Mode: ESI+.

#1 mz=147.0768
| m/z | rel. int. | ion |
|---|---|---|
| 82.0664 | 12 |  |
| 84.0461 | 100 | C4H6NO+ loss of CH5NO2 |
| 100.0771 | 11 |  |
| 130.0504 | 12 | C5H8NO3+ loss of NH3 |
ID: [M+H]+ of C5H10N2O3, probably Glutamine, NC(=O)CCC(N)C(=O)O. Class: Carboxylic acids and derivatives. (p = 0.87). Elutes at 17 s.
Candidates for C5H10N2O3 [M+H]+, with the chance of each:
  Glutamine, NC(=O)CCC(N)C(=O)O (87%)
  none of these (13%)

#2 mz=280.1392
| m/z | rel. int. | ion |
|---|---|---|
| 84.0821 | 5 | C5H10N+ |
| 87.0323 | 6 |  |
| 112.0392 | 6 | C5H6NO2+ |
| 114.0922 | 8 | C6H12NO+ |
| 135.0309 | 15 |  |
| 143.0596 | 7 |  |
| 150.0613 | 6 |  |
| 150.0840 | 8 |  |
| 152.0569 | 100 | C4H10NO5+ |
| 153.0392 | 9 | C4H9O6+ |
| 156.1030 | 5 | C8H14NO2+ |
| 161.0691 | 12 |  |
| 196.0977 | 7 | C10H14NO3+ loss of CH8O4 |
| 198.1126 | 22 | C10H16NO3+ loss of CH6O4 |
| 216.1230 | 55 | C10H18NO4+ loss of CH2O2 + H2O |
| 217.1253 | 6 |  |
| 244.1173 | 27 | C11H18NO5+ loss of 2 H2O |
| 262.1270 | 20 | C11H20NO6+ loss of H2O |
ID: C11H22NO7+; most likely C11H21NO7 as [M+H]+. No structure assigned. A better scan would help confirm this. (p = 0.90). Elutes at 21 s.
Candidates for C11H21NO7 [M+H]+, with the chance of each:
  N-(1-Deoxy-1-fructosyl)valine, CC(C)C(NCC1(O)OC(CO)C(O)C1O)C(=O)O (7%)
  CC(C)C(NCC(=O)C(O)C(O)C(O)CO)C(=O)O (6%)
  N-(1-deoxy-fructopyranos-1-yl)-valine betaine, CC(C)C(NCC1(O)OCC(O)C(O)C1O)C(=O)O (5%)
  none of these (82%)

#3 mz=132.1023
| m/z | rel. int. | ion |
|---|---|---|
| 69.0733 | 9 |  |
| 84.0469 | 15 |  |
| 86.0979 | 100 | C5H12N+ loss of CH2O2 |
| 87.1014 | 11 |  |
ID: Likely Isoleucine, CCC(C)C(N)C(=O)O or a close isomer (C6H13NO2, [M+H]+). Class: Carboxylic acids and derivatives. A better scan would help confirm this. (p = 0.78). Elutes at 22 s.
Candidates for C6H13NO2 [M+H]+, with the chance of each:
  Isoleucine, CCC(C)C(N)C(=O)O (78%)
  none of these (22%)

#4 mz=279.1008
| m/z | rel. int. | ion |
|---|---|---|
| 84.0457 | 27 | C4H6NO+ |
| 102.0561 | 6 | C4H8NO2+ |
| 104.0543 | 26 | C4H10NS+ |
| 120.0811 | 16 | C8H10N+ |
| 122.0614 | 8 | C7H8NO+ |
| 130.0486 | 8 | C5H8NO3+ |
| 133.0314 | 40 | C5H9O2S+ |
| 134.0351 | 7 |  |
| 136.0617 | 100 | C4H10NO4+ |
| 140.0341 | 4 | C6H6NO3+ |
| 150.0572 | 19 | C5H12NO2S+ |
| 168.0656 | 23 | C8H10NO3+ |
ID: [M+H]+ of C10H18N2O5S; best candidate, uncertain: gamma-Glutamylmethionine, CSCCC(NC(=O)CCC(N)C(=O)O)C(=O)O. Class: Carboxylic acids and derivatives. (p = 0.57). Elutes at 27 s.
Candidates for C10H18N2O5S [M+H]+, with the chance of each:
  gamma-Glutamylmethionine, CSCCC(NC(=O)CCC(N)C(=O)O)C(=O)O (57%)
  none of these (43%)

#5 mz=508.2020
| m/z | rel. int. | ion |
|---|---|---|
| 120.0816 | 88 | C8H10N+ |
| 121.0849 | 14 |  |
| 127.0378 | 8 | C6H7O3+ |
| 149.0596 | 8 | C9H9O2+ |
| 166.0864 | 100 | C9H12NO2+ |
| 167.0903 | 12 |  |
| 216.1249 | 4 | C10H18NO4+ |
ID: Tentative composition C21H34NO13+. This ion alone may not settle the call. (p = 0.80). Elutes at 32 s.

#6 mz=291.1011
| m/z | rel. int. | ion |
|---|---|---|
| 73.0125 | 8 | C3H5S+ |
| 84.0461 | 26 | C4H6NO+ |
| 99.0273 | 10 | C5H7S+ |
| 116.0536 | 9 | C5H10NS+ |
| 130.0497 | 11 | C5H8NO3+ |
| 145.0325 | 100 | C6H9O2S+ |
| 146.0367 | 5 |  |
| 162.0609 | 10 |  |
ID: [M+H]+ of C11H18N2O5S; best candidate, uncertain: CC=CSCC(NC(=O)CCC(N)C(=O)O)C(=O)O. (p = 0.64). Elutes at 61 s.
Candidates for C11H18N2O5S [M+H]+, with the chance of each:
  CC=CSCC(NC(=O)CCC(N)C(=O)O)C(=O)O (64%)
  none of these (36%)

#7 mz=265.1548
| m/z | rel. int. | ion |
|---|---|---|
| 103.0552 | 13 | C8H7+ |
| 110.0689 | 6 |  |
| 120.0811 | 100 | C8H10N+ |
| 121.0854 | 22 |  |
ID: Tentatively Phenylalanylvaline, CC(C)C(NC(=O)C(N)Cc1ccccc1)C(=O)O or a related isomer (C14H20N2O3, [M+H]+). Class: Carboxylic acids and derivatives. (p = 0.53). Elutes at 94 s.
Candidates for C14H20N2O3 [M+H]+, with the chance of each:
  Phenylalanylvaline, CC(C)C(NC(=O)C(N)Cc1ccccc1)C(=O)O (53%)
  none of these (47%)

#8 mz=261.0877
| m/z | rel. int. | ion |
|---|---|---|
| 103.0536 | 6 | C8H7+ |
| 115.0549 | 7 | C9H7+ |
| 120.0817 | 12 | C8H10N+ |
| 142.0658 | 18 | C10H8N+ |
| 145.0780 | 5 | C9H9N2+ |
| 170.0600 | 100 | C11H8NO+ loss of C2H5NO3 |
| 171.0602 | 9 |  |
| 188.0711 | 26 | C11H10NO2+ loss of C2H3NO2 |
ID: [M+H]+ of C13H12N2O4; best candidate, uncertain: O=C(O)C1Cc2c([nH]c3ccccc23)C(C(=O)O)N1. (p = 0.59). Elutes at 100 s.
Candidates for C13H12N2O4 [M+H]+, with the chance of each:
  O=C(O)C1Cc2c([nH]c3ccccc23)C(C(=O)O)N1 (59%)
  none of these (41%)

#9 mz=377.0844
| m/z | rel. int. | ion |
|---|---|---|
| 124.9915 | 6 |  |
| 127.0390 | 48 | C6H7O3+ |
| 135.0451 | 16 | C8H7O2+ |
| 143.0013 | 7 |  |
| 145.0290 | 16 | C9H5O2+ |
| 163.0384 | 74 |  |
| 164.0413 | 11 |  |
| 179.0307 | 6 | C7H8NaO4+ |
| 185.0186 | 13 |  |
| 197.0404 | 10 |  |
| 215.0562 | 18 | C9H11O6+ |
| 231.0168 | 5 |  |
| 249.0302 | 5 |  |
| 255.0177 | 5 |  |
| 273.0262 | 11 | C10H9O9+ |
| 274.0332 | 7 |  |
| 359.0715 | 8 | C16H16NaO8+ loss of H2O |
| 377.0847 | 100 | precursor |
ID: Likely Chlorogenic Acid, O=C(C=Cc1ccc(O)c(O)c1)OC1CC(O)(C(=O)O)CC(O)C1O or a close isomer (C16H18O9, [M+Na]+). (p = 0.79). Elutes at 115 s.
Candidates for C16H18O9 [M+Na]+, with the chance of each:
  Chlorogenic Acid, O=C(C=Cc1ccc(O)c(O)c1)OC1CC(O)(C(=O)O)CC(O)C1O (22%)
  1-Caffeoylquinic acid, O=C(C=Cc1ccc(O)c(O)c1)OC1(C(=O)O)CC(O)C(O)C(O)C1 (8%)
  Cryptochlorogenic acid, O=C(C=Cc1ccc(O)c(O)c1)OC1C(O)CC(O)(C(=O)O)CC1O (8%)
  O=C(C=Cc1ccc(O)c(O)c1)OC1CC(O)C(C(=O)O)C(O)C1O (6%)
  O=C(C=Cc1ccc(O)c(O)c1)OC(=O)C1(O)CC(O)C(O)C(O)C1 (6%)
  none of these (50%)

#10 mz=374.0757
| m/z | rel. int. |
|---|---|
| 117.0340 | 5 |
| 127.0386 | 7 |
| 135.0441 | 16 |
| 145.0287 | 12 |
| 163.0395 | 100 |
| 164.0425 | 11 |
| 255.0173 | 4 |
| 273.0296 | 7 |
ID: No confident formula. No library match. Elutes at 117 s.

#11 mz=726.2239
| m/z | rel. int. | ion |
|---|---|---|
| 163.0392 | 100 | C9H7O3+ |
| 164.0424 | 10 |  |
| 355.1028 | 21 | C16H19O9+ |
| 374.0756 | 5 | C14H16NO11+ |
| 377.0844 | 88 |  |
| 585.1135 | 5 | C24H25O17+ |
ID: [2M+NH4]+ of C16H18O9; best candidate, uncertain: Chlorogenic Acid, O=C(C=Cc1ccc(O)c(O)c1)OC1CC(O)(C(=O)O)CC(O)C1O. This ion alone may not settle the call. (p = 0.59). Elutes at 122 s.

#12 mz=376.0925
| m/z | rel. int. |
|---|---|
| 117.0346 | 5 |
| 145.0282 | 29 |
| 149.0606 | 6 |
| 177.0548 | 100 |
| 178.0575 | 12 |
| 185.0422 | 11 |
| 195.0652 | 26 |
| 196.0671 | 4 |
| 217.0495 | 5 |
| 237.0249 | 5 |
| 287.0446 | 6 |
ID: No confident formula. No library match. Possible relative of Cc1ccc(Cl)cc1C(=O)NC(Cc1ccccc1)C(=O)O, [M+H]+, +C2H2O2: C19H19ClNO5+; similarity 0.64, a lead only. Elutes at 176 s.

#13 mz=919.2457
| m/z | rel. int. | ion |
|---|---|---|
| 287.0535 | 100 | C15H11O6+ |
| 288.0572 | 16 |  |
| 919.2448 | 10 | precursor |
ID: Tentatively COc1cc(C=CC(=O)OCC2OC(Oc3cc4c(OC5OC(CO)C(O)C(O)C5O)cc(O)cc4[o+]c3-c3ccc(O)c(O)c3)C(OC3OCC(O)C(O)C3O)C(O)C2O)ccc1O or a related isomer (C42H47O23, [M]+). (p = 0.52). Elutes at 201 s.
Candidates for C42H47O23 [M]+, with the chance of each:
  COc1cc(C=CC(=O)OCC2OC(Oc3cc4c(OC5OC(CO)C(O)C(O)C5O)cc(O)cc4[o+]c3-c3ccc(O)c(O)c3)C(OC3OCC(O)C(O)C3O)C(O)C2O)ccc1O (14%)
  COc1cc(C=CC(=O)OCC2OC(OCC3OC(Oc4cc5c(O)cc(O)cc5[o+]c4-c4ccc(O)c(O)c4)C(OCC4OC(O)C(O)C4O)C(O)C3O)C(O)C(O)C2O)ccc1O (8%)
  Cyanidin 3-xylosyl(feruloylglucosyl)galactoside, COc1cc(C=CC(=O)OCC2OC(OCC3OC(Oc4cc5c(O)cc(O)cc5[o+]c4-c4ccc(O)c(O)c4)C(OC4OCC(O)C(O)C4O)C(O)C3O)C(O)C(O)C2O)ccc1O (7%)
  none of these (71%)

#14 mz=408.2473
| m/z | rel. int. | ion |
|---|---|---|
| 84.0819 | 6 | C5H10N+ |
| 86.0770 | 6 |  |
| 86.0976 | 100 | C5H12N+ |
| 110.0719 | 11 | C5H8N3+ |
| 120.0821 | 19 | C8H10N+ |
| 121.0275 | 9 | C7H5O2+ |
| 129.1034 | 10 | C6H13N2O+ |
| 136.0725 | 14 | C3H10N3O3+ |
| 163.0717 | 6 | C5H11N2O4+ |
| 165.0521 | 11 | C4H9N2O5+ |
| 177.0580 | 8 |  |
| 182.0793 | 8 |  |
| 184.0715 | 25 | C7H10N3O3+ |
| 199.1795 | 67 | C11H23N2O+ |
| 200.1836 | 6 |  |
| 227.1705 | 7 |  |
| 235.1086 | 12 | C12H15N2O3+ |
| 295.1665 | 9 |  |
ID: Likely Leu-Leu-Tyr, CC(C)CC(N)C(=O)NC(CC(C)C)C(=O)NC(Cc1ccc(O)cc1)C(=O)O or a close isomer (C21H33N3O5, [M+H]+). (p = 0.85). Elutes at 204 s.
Candidates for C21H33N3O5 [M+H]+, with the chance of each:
  Leu-Leu-Tyr, CC(C)CC(N)C(=O)NC(CC(C)C)C(=O)NC(Cc1ccc(O)cc1)C(=O)O (7%)
  Leu-Ile-Tyr, CCC(C)C(NC(=O)C(N)CC(C)C)C(=O)NC(Cc1ccc(O)cc1)C(=O)O (5%)
  Ile-Leu-Tyr, CCC(C)C(N)C(=O)NC(CC(C)C)C(=O)NC(Cc1ccc(O)cc1)C(=O)O (3%)
  none of these (85%)

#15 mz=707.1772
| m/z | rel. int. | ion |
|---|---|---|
| 295.0583 | 13 | C17H11O5+ |
| 323.0528 | 100 |  |
| 324.0564 | 20 |  |
ID: Tentative composition C32H35O18+. (p = 0.80). Elutes at 207 s.

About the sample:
Source given for the study: food metagenome
Instrument: maXis
Study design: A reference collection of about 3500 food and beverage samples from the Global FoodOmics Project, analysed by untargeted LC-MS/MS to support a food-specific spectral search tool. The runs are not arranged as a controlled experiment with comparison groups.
Extract: ethanol
Material: food and beverage
Method: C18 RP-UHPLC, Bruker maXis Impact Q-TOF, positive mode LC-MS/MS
Title: Global Foodomics dataset 3500
Keywords: food
